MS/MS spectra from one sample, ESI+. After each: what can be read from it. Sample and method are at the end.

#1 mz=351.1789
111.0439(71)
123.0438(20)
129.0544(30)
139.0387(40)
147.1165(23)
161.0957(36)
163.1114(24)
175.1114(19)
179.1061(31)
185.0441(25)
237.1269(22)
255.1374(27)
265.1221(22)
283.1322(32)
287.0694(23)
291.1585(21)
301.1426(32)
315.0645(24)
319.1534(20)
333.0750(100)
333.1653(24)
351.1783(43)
Likely formula C19H26O6 ([M+H]+, ion C19H27O6+). (p = 0.80). Eluted at 4.3 min.
Chance of each structure for C19H26O6 [M+H]+: 0.07 COC(=O)C(C)=CCCC(C)=CCC1(CC(=O)O)CC(=O)CCC1=O | 0.03 C=C(CCC(=O)O)C1CCC2(C)OC3=C(CC12)C(=O)C(OC)CC3O (in silico) | 0.90 other
Assigned peaks: 111.0439 C6H7O2+ | 123.0438 C7H7O2+ | 129.0544 C6H9O3+ | 139.0387 C7H7O3+ | 147.1165 C11H15+ | 161.0957 C11H13O+ (loss of C8H14O5) | 163.1114 C11H15O+ (loss of C8H12O5) | 175.1114 C12H15O+ (loss of C7H12O5) | 179.1061 C11H15O2+ (loss of C8H12O4) | 185.0441 C8H9O5+ (loss of C11H18O) | 237.1269 C17H17O+ (loss of C2H10O5) | 255.1374 C17H19O2+ (loss of C2H8O4) | 265.1221 C18H17O2+ (loss of CH10O4) | 283.1322 C18H19O3+ (loss of CH8O3) | 291.1585 C17H23O4+ (loss of C2H4O2) | 301.1426 C18H21O4+ (loss of CH6O2) | 319.1534 C18H23O5+ (loss of CH4O) | 351.1783 C19H27O6+ precursor

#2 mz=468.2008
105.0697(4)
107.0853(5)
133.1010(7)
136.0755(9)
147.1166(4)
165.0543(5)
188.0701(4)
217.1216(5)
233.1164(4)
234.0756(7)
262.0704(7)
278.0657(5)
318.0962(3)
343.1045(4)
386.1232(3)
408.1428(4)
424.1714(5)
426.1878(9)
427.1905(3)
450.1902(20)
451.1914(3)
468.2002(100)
Likely formula C26H29NO7 ([M+H]+, ion C26H30NO7+). (p = 0.74). Eluted at 4.3 min.
Assigned peaks: 105.0697 C8H9+ | 107.0853 C8H11+ | 136.0755 C8H10NO+ | 147.1166 C11H15+ | 165.0543 C9H9O3+ | 188.0701 C11H10NO2+ | 217.1216 C14H17O2+ | 233.1164 C14H17O3+ | 234.0756 C12H12NO4+ | 262.0704 C13H12NO5+ | 278.0657 C13H12NO6+ (loss of C13H18O) | 318.0962 C16H16NO6+ (loss of C10H14O) | 343.1045 C18H17NO6+• | 386.1232 C20H20NO7+ (loss of C6H10) | 408.1428 C23H22NO6+ (loss of C3H8O) | 450.1902 C26H28NO6+ (loss of H2O) | 468.2002 C26H30NO7+ precursor

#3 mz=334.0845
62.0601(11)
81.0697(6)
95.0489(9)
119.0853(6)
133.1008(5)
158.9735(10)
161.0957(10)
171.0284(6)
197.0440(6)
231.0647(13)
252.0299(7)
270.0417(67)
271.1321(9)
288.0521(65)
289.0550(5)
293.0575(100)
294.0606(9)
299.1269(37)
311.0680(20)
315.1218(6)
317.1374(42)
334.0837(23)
Likely metal adduct ion. (p = 0.63). Eluted at 4.3 min.

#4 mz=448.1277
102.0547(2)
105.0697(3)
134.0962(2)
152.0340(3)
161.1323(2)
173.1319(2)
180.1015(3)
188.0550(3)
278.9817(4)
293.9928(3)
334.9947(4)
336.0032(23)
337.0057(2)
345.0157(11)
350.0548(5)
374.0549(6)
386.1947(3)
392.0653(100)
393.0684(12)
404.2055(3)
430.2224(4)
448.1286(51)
Likely metal adduct ion. (p = 0.50). Eluted at 4.4 min.

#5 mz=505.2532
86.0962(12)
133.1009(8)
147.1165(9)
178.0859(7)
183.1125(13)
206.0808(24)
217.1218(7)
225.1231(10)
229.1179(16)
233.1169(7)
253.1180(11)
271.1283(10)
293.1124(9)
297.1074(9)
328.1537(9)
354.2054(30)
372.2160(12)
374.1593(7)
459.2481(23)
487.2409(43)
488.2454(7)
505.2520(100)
Likely formula C26H36N2O8 ([M+H]+, ion C26H37N2O8+). (p = 0.84). Eluted at 4.4 min.
Assigned peaks: 86.0962 C5H12N+ | 147.1165 C11H15+ | 178.0859 C10H12NO2+ | 183.1125 C9H15N2O2+ | 206.0808 C11H12NO3+ | 217.1218 C14H17O2+ | 225.1231 C11H17N2O3+ | 229.1179 C10H17N2O4+ | 233.1169 C14H17O3+ | 253.1180 C12H17N2O4+ | 271.1283 C12H19N2O5+ | 293.1124 C14H17N2O5+ | 297.1074 C13H17N2O6+ | 328.1537 C19H22NO4+ (loss of C7H15NO4) | 354.2054 C22H28NO3+ (loss of C4H9NO5) | 372.2160 C22H30NO4+ (loss of C4H7NO4) | 374.1593 C20H24NO6+ (loss of C6H13NO2) | 459.2481 C25H35N2O6+ (loss of CH2O2) | 505.2520 C26H37N2O8+ precursor

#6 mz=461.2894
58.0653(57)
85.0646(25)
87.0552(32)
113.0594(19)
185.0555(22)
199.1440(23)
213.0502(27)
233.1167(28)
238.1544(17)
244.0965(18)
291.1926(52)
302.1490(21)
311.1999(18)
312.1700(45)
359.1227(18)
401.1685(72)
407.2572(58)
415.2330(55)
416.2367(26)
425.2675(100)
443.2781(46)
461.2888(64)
Likely formula C27H40O6 ([M+H]+, ion C27H41O6+). Eluted at 4.5 min.

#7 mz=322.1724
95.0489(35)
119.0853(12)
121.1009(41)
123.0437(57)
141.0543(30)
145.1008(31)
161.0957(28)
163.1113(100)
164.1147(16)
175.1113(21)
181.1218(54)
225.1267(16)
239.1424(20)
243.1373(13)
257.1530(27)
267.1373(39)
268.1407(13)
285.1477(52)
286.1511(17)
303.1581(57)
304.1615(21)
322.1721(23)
Ion formula C18H25O5+; adduct and structure open. What was isolated is the M+1 isotope of that ion. (p = 0.92). Eluted at 4.5 min.

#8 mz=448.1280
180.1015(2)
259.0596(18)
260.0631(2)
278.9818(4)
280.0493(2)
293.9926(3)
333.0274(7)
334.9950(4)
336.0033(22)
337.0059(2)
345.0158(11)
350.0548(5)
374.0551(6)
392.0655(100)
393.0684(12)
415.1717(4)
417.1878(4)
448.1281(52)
Neutral losses: C4H8 to 392.0655. Tentative formulas, best first: C18H28NO8P2+, score 0.38. Eluted at 4.5 min.

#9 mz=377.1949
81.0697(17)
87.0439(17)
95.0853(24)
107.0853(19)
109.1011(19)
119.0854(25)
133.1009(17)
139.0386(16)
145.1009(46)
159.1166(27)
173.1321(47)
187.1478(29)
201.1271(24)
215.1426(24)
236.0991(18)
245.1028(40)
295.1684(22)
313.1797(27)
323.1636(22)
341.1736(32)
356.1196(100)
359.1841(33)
Tentative composition C21H29O6+. (p = 0.67). Eluted at 4.6 min.
Assigned peaks: 81.0697 C6H9+ | 87.0439 C4H7O2+ | 95.0853 C7H11+ | 107.0853 C8H11+ | 109.1011 C8H13+ | 119.0854 C9H11+ | 139.0386 C7H7O3+ | 145.1009 C11H13+ | 159.1166 C12H15+ | 173.1321 C13H17+ | 187.1478 C14H19+ (loss of C7H10O6) | 201.1271 C14H17O+ (loss of C7H12O5) | 215.1426 C15H19O+ (loss of C6H10O5) | 295.1684 C20H23O2+ (loss of CH6O4) | 313.1797 C20H25O3+ (loss of CH2O2 + H2O) | 323.1636 C21H23O3+ (loss of 3 H2O) | 341.1736 C21H25O4+ (loss of 2 H2O) | 359.1841 C21H27O5+ (loss of H2O)

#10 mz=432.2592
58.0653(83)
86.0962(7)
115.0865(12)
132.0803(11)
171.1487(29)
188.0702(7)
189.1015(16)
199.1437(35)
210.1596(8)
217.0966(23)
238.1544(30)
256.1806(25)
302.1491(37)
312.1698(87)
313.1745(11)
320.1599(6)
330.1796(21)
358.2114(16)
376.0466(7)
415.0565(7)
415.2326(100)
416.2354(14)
[M+NH4]+ of C22H30N4O4; a weak lead is Tentoxin, CC(C)CC1NC(=O)C(C)N(C)C(=O)CNC(=O)C(=Cc2ccccc2)N(C)C1=O or something close to it. (p = 0.66). Eluted at 4.6 min.
Chance of each structure for C22H30N4O4 [M+NH4]+: 0.66 Tentoxin, CC(C)CC1NC(=O)C(C)N(C)C(=O)CNC(=O)C(=Cc2ccccc2)N(C)C1=O | 0.34 other
Assigned peaks: 58.0653 C3H8N+ | 86.0962 C5H12N+ | 115.0865 C5H11N2O+ | 132.0803 C9H10N+ | 171.1487 C9H19N2O+ | 188.0702 C11H10NO2+ | 189.1015 C11H13N2O+ | 199.1437 C10H19N2O2+ | 210.1596 C11H20N3O+ | 217.0966 C12H13N2O2+ | 238.1544 C12H20N3O2+ (loss of C10H14N2O2) | 256.1806 C16H22N3+ (loss of C6H12N2O4) | 302.1491 C16H20N3O3+ (loss of C6H14N2O) | 312.1698 C18H22N3O2+ (loss of C4H12N2O2) | 320.1599 C16H22N3O4+ (loss of C6H12N2) | 330.1796 C18H24N3O3+ (loss of C4H10N2O) | 358.2114 C20H28N3O3+ (loss of C2H6N2O) | 415.2326 C22H31N4O4+ (loss of NH3)

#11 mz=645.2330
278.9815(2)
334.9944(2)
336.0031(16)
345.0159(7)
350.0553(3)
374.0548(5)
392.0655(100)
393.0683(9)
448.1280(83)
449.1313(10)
Tentative composition C33H39O13+. What was isolated is the M+2 isotope of that ion. Eluted at 4.7 min.

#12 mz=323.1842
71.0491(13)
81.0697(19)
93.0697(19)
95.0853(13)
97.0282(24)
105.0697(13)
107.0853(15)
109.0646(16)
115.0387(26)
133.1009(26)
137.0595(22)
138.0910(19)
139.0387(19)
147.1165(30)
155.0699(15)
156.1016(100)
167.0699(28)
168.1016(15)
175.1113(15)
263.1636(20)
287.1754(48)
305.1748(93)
Ion formula C18H27O5+; adduct and structure open. A better scan would help confirm this. (p = 0.91). Eluted at 4.7 min.
Assigned peaks: 71.0491 C4H7O+ | 81.0697 C6H9+ | 93.0697 C7H9+ | 95.0853 C7H11+ | 97.0282 C5H5O2+ | 105.0697 C8H9+ | 107.0853 C8H11+ | 109.0646 C7H9O+ | 115.0387 C5H7O3+ | 137.0595 C8H9O2+ (loss of C10H18O3) | 139.0387 C7H7O3+ (loss of C11H20O2) | 147.1165 C11H15+ (loss of C7H12O5) | 155.0699 C8H11O3+ (loss of C10H16O2) | 167.0699 C9H11O3+ (loss of C9H16O2) | 175.1113 C12H15O+ (loss of C6H12O4) | 263.1636 C16H23O3+ (loss of C2H4O2) | 305.1748 C18H25O4+ (loss of H2O)

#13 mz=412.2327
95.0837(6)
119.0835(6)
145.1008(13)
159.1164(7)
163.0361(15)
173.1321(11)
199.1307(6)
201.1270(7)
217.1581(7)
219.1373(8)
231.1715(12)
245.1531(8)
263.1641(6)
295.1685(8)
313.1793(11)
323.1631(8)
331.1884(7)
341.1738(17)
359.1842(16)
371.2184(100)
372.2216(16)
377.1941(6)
Likely formula C21H30O7 ([M+NH4]+, ion C21H34NO7+). Much of the strong signal is not assigned to this ion. Eluted at 4.8 min.

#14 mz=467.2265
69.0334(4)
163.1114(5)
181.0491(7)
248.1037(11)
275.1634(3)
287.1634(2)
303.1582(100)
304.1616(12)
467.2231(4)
Tentative composition C24H35O9+. (p = 0.51). Eluted at 4.8 min.
Assigned peaks: 163.1114 C11H15O+ | 181.0491 C9H9O4+ | 248.1037 C14H16O4+• | 303.1582 C18H23O4+ (loss of C6H12O5) | 467.2231 C24H35O9+ precursor

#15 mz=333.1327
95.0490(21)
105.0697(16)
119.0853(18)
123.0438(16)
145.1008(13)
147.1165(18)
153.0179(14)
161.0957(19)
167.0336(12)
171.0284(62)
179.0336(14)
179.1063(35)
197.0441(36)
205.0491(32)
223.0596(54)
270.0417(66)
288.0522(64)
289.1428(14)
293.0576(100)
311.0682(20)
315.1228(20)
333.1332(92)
Likely formula C18H20O6 ([M+H]+, ion C18H21O6+). A better scan would help confirm this. (p = 0.76). Eluted at 4.9 min.
Assigned peaks: 95.0490 C6H7O+ | 105.0697 C8H9+ | 119.0853 C9H11+ | 123.0438 C7H7O2+ | 145.1008 C11H13+ (loss of C7H8O6) | 147.1165 C11H15+ (loss of C7H6O6) | 153.0179 C7H5O4+ (loss of C11H16O2) | 161.0957 C11H13O+ (loss of C7H8O5) | 167.0336 C8H7O4+ (loss of C10H14O2) | 171.0284 C7H7O5+ (loss of C11H14O) | 179.0336 C9H7O4+ (loss of C9H14O2) | 179.1063 C11H15O2+ (loss of C7H6O4) | 197.0441 C9H9O5+ (loss of C9H12O) | 205.0491 C11H9O4+ (loss of C7H12O2) | 223.0596 C11H11O5+ (loss of C7H10O) | 289.1428 C17H21O4+ (loss of CO2) | 315.1228 C18H19O5+ (loss of H2O) | 333.1332 C18H21O6+ precursor

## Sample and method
Organism or sample type: Alternaria
MS platform: Q Exactive
Extract: ethyl acetate
Method: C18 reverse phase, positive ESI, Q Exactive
Material: fungal culture extract
Time: 3 weeks
Data set: Chemical and Genetic Fungal Diversity
